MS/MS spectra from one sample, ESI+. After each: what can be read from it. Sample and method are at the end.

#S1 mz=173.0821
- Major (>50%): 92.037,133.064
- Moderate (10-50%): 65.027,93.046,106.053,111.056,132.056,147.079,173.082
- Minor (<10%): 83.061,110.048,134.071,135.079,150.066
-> Formula candidates: C9H9N4+ 0.54. The first would be C9H8N4 as [M+H]+. Assuming C9H9N4+: main product ions: 134.071 C7H8N3+, 132.056 C7H6N3+, 93.046 C5H5N2+. It comes off at 12.3 min.

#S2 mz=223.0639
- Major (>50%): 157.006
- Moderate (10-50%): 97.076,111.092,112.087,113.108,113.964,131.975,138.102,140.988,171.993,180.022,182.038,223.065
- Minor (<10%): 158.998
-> Likely iron adduct ion: FeC8H18NONa+. It comes off at 12.4 min.

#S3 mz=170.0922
- Major (>50%): 111.092 [C6H11N2+ (loss of CHNO2)],124.087 [C6H10N3+ (loss of CH2O2)]
- Moderate (10-50%): 59.061 [C2H7N2+ (loss of C5H5NO2)],72.082 [C4H10N+ (loss of C3H2N2O2)],83.061 [C4H7N2+ (loss of C3H5NO2)],84.056 [C3H6N3+ (loss of C4H6O2)],85.077 [C4H9N2+ (loss of C3H3NO2)],98.072 [C4H8N3+ (loss of C3H4O2)],110.072 [C5H8N3+ (loss of C2H4O2)],112.088 [C5H10N3+ (loss of C2H2O2)],116.972,128.081 [C5H10N3O+ (loss of C2H2O)],159.006,170.093 [C7H12N3O2+ precursor]
-> [M+H]+ of C7H11N3O2; best candidate, uncertain: 1-Methyl-L-histidine, Cn1cnc(CC(N)C(=O)O)c1. Class: Carboxylic acids and derivatives. It comes off at 12.8 min.
Ranked candidates for C7H11N3O2 [M+H]+: 1-Methyl-L-histidine, Cn1cnc(CC(N)C(=O)O)c1, p=0.50; not listed, p=0.50

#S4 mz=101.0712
- Major (>50%): 59.061 [C2H7N2+ (loss of C2H2O)]
- Moderate (10-50%): 101.072 [C4H9N2O+ precursor]
- Minor (<10%): 56.050 [C3H6N+ (loss of CH3NO)],58.066 [C3H8N+ (loss of HNCO)],60.045 [C2H6NO+ (loss of C2H3N)],84.081
-> Ion C4H9N2O+, likely [M+H]+ of C4H8N2O; structure open. It comes off at 12.3 min.

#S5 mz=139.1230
- Major (>50%): 139.123 [C8H15N2+ precursor]
- Moderate (10-50%): 56.050 [C3H6N+ (loss of C5H9N)],96.081 [C6H10N+ (loss of C2H5N)],97.077 [C5H9N2+ (loss of C3H6)],98.072,98.097 [C6H12N+ (loss of C2H3N)],111.092 [C6H11N2+ (loss of C2H4)],122.072,122.097 [C8H12N+ (loss of NH3)]
- Minor (<10%): 70.066 [C4H8N+ (loss of C4H7N)],112.087,113.964,116.972,124.100
-> Tentative composition C8H15N2+. This spectrum alone may not be enough to confirm it. It comes off at 12.3 min.

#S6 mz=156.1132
- Major (>50%): 98.097 [C6H12N+ (loss of CH2N2O)],111.092 [C6H11N2+ (loss of CH3NO)],113.964,114.103 [C5H12N3+ (loss of C2H2O)]
- Moderate (10-50%): 72.082 [C4H10N+ (loss of C3H4N2O)],97.077 [C5H9N2+ (loss of C2H5NO)],98.072 [C4H8N3+ (loss of C3H6O)],110.072 [C5H8N3+ (loss of C2H6O)],112.087 [C5H10N3+ (loss of C2H4O)],113.071 [C5H9N2O+ (loss of C2H5N)],113.107 [C6H13N2+ (loss of HNCO)],138.102 [C7H12N3+ (loss of H2O)],139.123,156.113 [C7H14N3O+ precursor]
-> Ion C7H14N3O+, likely [M+H]+ of C7H13N3O; structure open. It comes off at 12.0 min.

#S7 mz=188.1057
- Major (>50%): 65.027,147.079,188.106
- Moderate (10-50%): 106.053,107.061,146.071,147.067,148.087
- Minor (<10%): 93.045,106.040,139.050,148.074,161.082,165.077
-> Tentative composition C7H14N3O3+. Another ion of the same compound would help confirm this. It comes off at 11.7 min.

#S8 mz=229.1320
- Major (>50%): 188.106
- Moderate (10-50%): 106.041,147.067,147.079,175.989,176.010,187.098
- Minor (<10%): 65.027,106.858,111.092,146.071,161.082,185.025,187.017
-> Formula candidates: C14H17N2O+ 0.32. It comes off at 12.4 min.

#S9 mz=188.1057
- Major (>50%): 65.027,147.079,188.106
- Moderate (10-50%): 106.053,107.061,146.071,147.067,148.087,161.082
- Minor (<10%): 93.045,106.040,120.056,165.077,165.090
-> Tentative composition C7H14N3O3+. Another ion of the same compound would help confirm this. It comes off at 12.8 min.

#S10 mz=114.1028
- Major (>50%): 114.103 [C5H12N3+ precursor]
- Moderate (10-50%): 70.066 [C4H8N+ (loss of CH4N2)],72.082 [C4H10N+ (loss of CH2N2)],96.081,97.077 [C5H9N2+ (loss of NH3)]
- Minor (<10%): 55.055 [C4H7+ (loss of CH5N3)],56.050 [C3H6N+ (loss of C2H6N2)],58.066 [C3H8N+ (loss of C2H4N2)],59.061 [C2H7N2+ (loss of C3H5N)],71.069,81.058,85.077 [C4H9N2+ (loss of CH3N)],86.080,97.085
-> The ion is C5H12N3+. It comes off at 12.3 min.

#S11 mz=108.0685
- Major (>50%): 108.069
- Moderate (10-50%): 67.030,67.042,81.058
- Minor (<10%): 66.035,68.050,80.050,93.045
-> Precursor loses HCN to 81.058. Fragments with one fitting formula: 67.030 C3H3N2+, 66.035 C4H4N+. It comes off at 12.1 min.

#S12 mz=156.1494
- Major (>50%): 98.097 [C6H12N+ (loss of C2H6N2)],111.092 [C6H11N2+ (loss of C2H7N)],113.964,114.103 [C5H12N3+ (loss of C3H6)],139.123 [C8H15N2+ (loss of NH3)]
- Moderate (10-50%): 69.045 [C3H5N2+ (loss of C5H13N)],70.066 [C4H8N+ (loss of C4H10N2)],72.082 [C4H10N+ (loss of C4H8N2)],97.077 [C5H9N2+ (loss of C3H9N)],98.072 [C4H8N3+ (loss of C4H10)],110.072,113.108 [C6H13N2+ (loss of C2H5N)],131.974,156.150 [C8H18N3+ precursor]
-> Ion C8H18N3+, likely [M+H]+ of C8H17N3; structure open. It comes off at 12.0 min.

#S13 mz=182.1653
- Major (>50%): 111.092 [C6H11N2+ (loss of C4H9N)]
- Moderate (10-50%): 70.066 [C4H8N+ (loss of C6H12N2)],72.082 [C4H10N+ (loss of C6H10N2)],112.087 [C5H10N3+ (loss of C5H10)],113.964,123.092 [C7H11N2+ (loss of C3H9N)],137.108 [C8H13N2+ (loss of C2H7N)],139.123 [C8H15N2+ (loss of C2H5N)],157.006,173.993,182.165 [C10H20N3+ precursor]
- Minor (<10%): 110.071 [C5H8N3+ (loss of C5H12)],124.087 [C6H10N3+ (loss of C4H10)],139.087
-> Tentative composition C10H20N3+. Another ion of the same compound would help confirm this. It comes off at 12.1 min.

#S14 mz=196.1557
- Major (>50%): 112.087 [C5H10N3+ (loss of C4H8N2)],196.157 [C9H18N5+ precursor]
- Moderate (10-50%): 59.061 [C2H7N2+ (loss of C7H11N3)],72.082 [C4H10N+ (loss of C5H8N4)],85.077 [C4H9N2+ (loss of C5H9N3)],97.077 [C5H9N2+ (loss of C4H9N3)],110.071 [C5H8N3+ (loss of C4H10N2)],111.092 [C6H11N2+ (loss of C3H7N3)],113.108 [C6H13N2+ (loss of C3H5N3)],114.103 [C5H12N3+ (loss of C4H6N2)],137.108 [C8H13N2+ (loss of CH5N3)],138.103 [C7H12N3+ (loss of C2H6N2)],155.130 [C7H15N4+ (loss of C2H3N)],179.130 [C9H15N4+ (loss of NH3)]
-> Tentative composition C9H18N5+. It comes off at 12.1 min.

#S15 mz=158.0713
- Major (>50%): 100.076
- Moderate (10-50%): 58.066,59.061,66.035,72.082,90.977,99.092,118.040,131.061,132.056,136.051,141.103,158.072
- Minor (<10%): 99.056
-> Precursor loses HCN to 131.061. Fragments with one fitting formula: 99.056 C4H7N2O+, 66.035 C4H4N+. It comes off at 12.7 min.

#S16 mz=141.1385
- Major (>50%): 113.964,141.139 [C8H17N2+ precursor]
- Moderate (10-50%): 59.061 [C2H7N2+ (loss of C6H10)],70.066 [C4H8N+ (loss of C4H9N)],72.081 [C4H10N+ (loss of C4H7N)],83.061 [C4H7N2+ (loss of C4H10)],96.081 [C6H10N+ (loss of C2H7N)],97.076 [C5H9N2+ (loss of C3H8)],98.072,98.097 [C6H12N+ (loss of C2H5N)],99.092 [C5H11N2+ (loss of C3H6)],115.980,118.967,124.112 [C8H14N+ (loss of NH3)]
-> Ion C8H17N2+, likely [M+H]+ of C8H16N2; structure open. It comes off at 11.9 min.

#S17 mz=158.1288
- Major (>50%): 66.035 [C4H4N+ (loss of C3H12N2O)],90.977,100.076 [C5H10NO+ (loss of C2H6N2)]
- Moderate (10-50%): 58.066 [C3H8N+ (loss of C4H8N2O)],59.061 [C2H7N2+ (loss of C5H9NO)],72.082 [C4H10N+ (loss of C3H6N2O)],99.093 [C5H11N2+ (loss of C2H5NO)],100.113 [C6H14N+ (loss of CH2N2O)],104.050,118.040,132.056,136.051,141.102 [C7H13N2O+ (loss of NH3)],158.129 [C7H16N3O+ precursor]
-> Ion C7H16N3O+, likely [M+H]+ of C7H15N3O; structure open. It comes off at 12.7 min.

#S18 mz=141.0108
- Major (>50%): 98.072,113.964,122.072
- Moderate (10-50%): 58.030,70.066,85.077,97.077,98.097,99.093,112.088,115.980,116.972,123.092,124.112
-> Not annotated. It comes off at 12.3 min.

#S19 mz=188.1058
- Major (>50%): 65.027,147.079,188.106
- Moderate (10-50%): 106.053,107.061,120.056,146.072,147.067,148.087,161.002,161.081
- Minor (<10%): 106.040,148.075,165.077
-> Formula candidates: C12H14NO+ 0.35. It comes off at 12.2 min.

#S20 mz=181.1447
- Major (>50%): 111.092 [C6H11N2+ (loss of C3H6N2)],157.006,181.145 [C9H17N4+ precursor]
- Moderate (10-50%): 70.066 [C4H8N+ (loss of C5H9N3)],110.072 [C5H8N3+ (loss of C4H9N)],112.088 [C5H10N3+ (loss of C4H7N)],113.964,122.072 [C6H8N3+ (loss of C3H9N)],137.107 [C8H13N2+ (loss of CH4N2)],138.103 [C7H12N3+ (loss of C2H5N)],139.098 [C6H11N4+ (loss of C3H6)],148.977,164.118 [C9H14N3+ (loss of NH3)],171.993
-> Tentative composition C9H17N4+. This spectrum alone may not be enough to confirm it. It comes off at 12.2 min.

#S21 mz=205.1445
- Major (>50%): 205.145 [C11H17N4+ precursor]
- Moderate (10-50%): 97.077 [C5H9N2+ (loss of C6H8N2)],110.072 [C5H8N3+ (loss of C6H9N)],122.071 [C6H8N3+ (loss of C5H9N)],123.092 [C7H11N2+ (loss of C4H6N2)],136.087 [C7H10N3+ (loss of C4H7N)],148.087 [C8H10N3+ (loss of C3H7N)],162.103 [C9H12N3+ (loss of C2H5N)],163.098 [C8H11N4+ (loss of C3H6)],164.119 [C9H14N3+ (loss of C2H3N)]
- Minor (<10%): 112.087 [C5H10N3+ (loss of C6H7N)],178.133 [C10H16N3+ (loss of HCN)],187.099,189.112 [C10H13N4+ (loss of CH4)]
-> Tentative composition C11H17N4+. It comes off at 11.6 min.

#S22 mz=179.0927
- Major (>50%): 137.082 [C6H9N4+ (loss of C2H2O)]
- Moderate (10-50%): 95.061 [C5H7N2+ (loss of C3H4N2O)],110.072 [C5H8N3+ (loss of C3H3NO)],136.087 [C7H10N3+ (loss of HNCO)],138.103,154.098,162.102,179.093 [C8H11N4O+ precursor]
- Minor (<10%): 68.050 [C4H6N+ (loss of C4H5N3O)],111.092 [C6H11N2+ (loss of C2N2O)],112.088 [C5H10N3+ (loss of C3HNO)],137.106,157.006,161.082 [C8H9N4+ (loss of H2O)]
-> Ion C8H11N4O+, likely [M+H]+ of C8H10N4O; structure open. It comes off at 12.5 min.

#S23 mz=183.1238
- Major (>50%): 111.092 [C6H11N2+ (loss of C2H4N2O)]
- Moderate (10-50%): 72.082 [C4H10N+ (loss of C4H5N3O)],97.077 [C5H9N2+ (loss of C3H6N2O)],112.087 [C5H10N3+ (loss of C3H5NO)],138.102 [C7H12N3+ (loss of CH3NO)],139.087 [C7H11N2O+ (loss of CH4N2)],139.124,173.993
- Minor (<10%): 59.061 [C2H7N2+ (loss of C6H8N2O)],70.066 [C4H8N+ (loss of C4H7N3O)],85.077 [C4H9N2+ (loss of C4H6N2O)],112.095,124.087 [C6H10N3+ (loss of C2H5NO)],183.126 [C8H15N4O+ precursor]
-> Ion C8H15N4O+, likely [M+H]+ of C8H14N4O; structure open. It comes off at 12.1 min.

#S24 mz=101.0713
- Major (>50%): 59.061 [C2H7N2+ (loss of C2H2O)]
- Moderate (10-50%): 101.072 [C4H9N2O+ precursor]
- Minor (<10%): 56.050 [C3H6N+ (loss of CH3NO)],58.066 [C3H8N+ (loss of HNCO)],60.045 [C2H6NO+ (loss of C2H3N)],84.081
-> Ion C4H9N2O+, likely [M+H]+ of C4H8N2O; structure open. It comes off at 11.6 min.

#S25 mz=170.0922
- Major (>50%): 84.056 [C3H6N3+ (loss of C4H6O2)],111.092 [C6H11N2+ (loss of CHNO2)],124.087 [C6H10N3+ (loss of CH2O2)]
- Moderate (10-50%): 59.061 [C2H7N2+ (loss of C5H5NO2)],83.061 [C4H7N2+ (loss of C3H5NO2)],85.077 [C4H9N2+ (loss of C3H3NO2)],98.072 [C4H8N3+ (loss of C3H4O2)],110.072 [C5H8N3+ (loss of C2H4O2)],112.076 [C6H10NO+ (loss of CH2N2O)],112.087 [C5H10N3+ (loss of C2H2O2)],113.108,127.098,128.082 [C5H10N3O+ (loss of C2H2O)],128.118
-> Ion C7H12N3O2+, likely [M+H]+ of C7H11N3O2; structure open. It comes off at 11.7 min.

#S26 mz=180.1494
- Major (>50%): 137.082,180.149 [C10H18N3+ precursor]
- Moderate (10-50%): 97.077 [C5H9N2+ (loss of C5H9N)],109.077 [C6H9N2+ (loss of C4H9N)],110.072 [C5H8N3+ (loss of C5H10)],111.092 [C6H11N2+ (loss of C4H7N)],112.087 [C5H10N3+ (loss of C5H8)],113.964,136.087 [C7H10N3+ (loss of C3H8)],137.107 [C8H13N2+ (loss of C2H5N)],138.102 [C7H12N3+ (loss of C3H6)],139.098,157.006,171.993
-> Tentative composition C10H18N3+. It comes off at 12.4 min.

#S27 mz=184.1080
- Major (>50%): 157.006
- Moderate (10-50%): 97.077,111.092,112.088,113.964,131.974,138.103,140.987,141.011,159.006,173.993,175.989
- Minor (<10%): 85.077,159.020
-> Precursor loses CH2O2 to 138.103. Fragments with one fitting formula: 85.077 C4H9N2+. It comes off at 12.7 min.

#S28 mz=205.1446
- Major (>50%): 205.145 [C11H17N4+ precursor]
- Moderate (10-50%): 95.061 [C5H7N2+ (loss of C6H10N2)],97.077 [C5H9N2+ (loss of C6H8N2)],111.092 [C6H11N2+ (loss of C5H6N2)],122.072 [C6H8N3+ (loss of C5H9N)],123.091 [C7H11N2+ (loss of C4H6N2)],137.083 [C6H9N4+ (loss of C5H8)],148.087 [C8H10N3+ (loss of C3H7N)],162.102 [C9H12N3+ (loss of C2H5N)],163.098 [C8H11N4+ (loss of C3H6)],164.094,164.118 [C9H14N3+ (loss of C2H3N)],165.113 [C8H13N4+ (loss of C3H4)],189.114 [C10H13N4+ (loss of CH4)]
-> Tentative composition C11H17N4+. It comes off at 12.1 min.

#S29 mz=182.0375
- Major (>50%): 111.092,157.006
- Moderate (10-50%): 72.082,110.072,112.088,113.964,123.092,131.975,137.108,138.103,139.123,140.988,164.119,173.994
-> Not annotated. It comes off at 12.3 min.

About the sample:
MS platform: Q Exactive
Run details: run type: blank
Dataset: samples run for paper
Accession: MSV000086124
